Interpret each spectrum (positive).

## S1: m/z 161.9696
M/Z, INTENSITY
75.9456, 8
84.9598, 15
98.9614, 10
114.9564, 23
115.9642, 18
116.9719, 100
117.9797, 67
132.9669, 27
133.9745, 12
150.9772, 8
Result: Likely inorganic or metal-containing ion. Confidence 0.80. tR 5.0 min.

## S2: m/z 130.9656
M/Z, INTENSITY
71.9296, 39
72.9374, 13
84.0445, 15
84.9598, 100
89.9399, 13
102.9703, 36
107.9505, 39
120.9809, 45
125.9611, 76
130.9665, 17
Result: Likely inorganic or metal-containing ion. Confidence 0.80. tR 5.0 min.

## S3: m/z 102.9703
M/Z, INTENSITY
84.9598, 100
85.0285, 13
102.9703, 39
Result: Likely inorganic or metal-containing ion. Confidence 0.65. tR 5.0 min.

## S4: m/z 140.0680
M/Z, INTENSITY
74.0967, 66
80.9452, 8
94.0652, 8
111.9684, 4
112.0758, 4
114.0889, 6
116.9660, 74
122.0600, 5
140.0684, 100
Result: Likely inorganic or metal-containing ion. A better scan would help confirm this. Confidence 0.76. tR 5.0 min.

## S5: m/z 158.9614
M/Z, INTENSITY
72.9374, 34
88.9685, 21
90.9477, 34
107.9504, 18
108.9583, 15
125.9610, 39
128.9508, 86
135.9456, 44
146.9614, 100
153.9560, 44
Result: Likely inorganic or metal-containing ion. Confidence 0.80. tR 5.0 min.

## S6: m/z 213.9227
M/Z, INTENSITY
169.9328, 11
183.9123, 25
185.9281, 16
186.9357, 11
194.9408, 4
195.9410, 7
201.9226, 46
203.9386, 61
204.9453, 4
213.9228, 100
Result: Likely inorganic or metal-containing ion. Confidence 0.80. tR 5.0 min.

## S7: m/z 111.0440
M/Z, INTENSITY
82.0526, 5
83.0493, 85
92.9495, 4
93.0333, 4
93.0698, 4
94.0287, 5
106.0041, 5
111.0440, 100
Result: C6H7O2+; most likely C6H6O2 as [M+H]+. No structure assigned. Confidence 0.82. tR 4.9 min.
Annotated peaks: m/z 83.0493 C5H7O+ (loss of CO); m/z 93.0333 C6H5O+ (loss of H2O); m/z 111.0440 C6H7O2+ precursor
Possible structures for C6H6O2 [M+H]+ (probability): Hydroquinone, Oc1ccc(O)cc1 (9%); Resorcinol, Oc1cccc(O)c1 (6%); Catechol, Oc1ccccc1O (6%); 5-Methylfurfural, Cc1ccc(C=O)o1 (4%); other (75%)

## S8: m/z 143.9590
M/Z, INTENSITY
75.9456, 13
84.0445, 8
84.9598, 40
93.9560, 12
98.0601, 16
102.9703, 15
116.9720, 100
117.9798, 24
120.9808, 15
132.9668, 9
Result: Likely inorganic or metal-containing ion. Confidence 0.80. tR 5.0 min.

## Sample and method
MS platform: Q Exactive
Run type: blank
Method: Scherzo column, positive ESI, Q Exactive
Title: Tomato Endophyte Positive Mode
Accession: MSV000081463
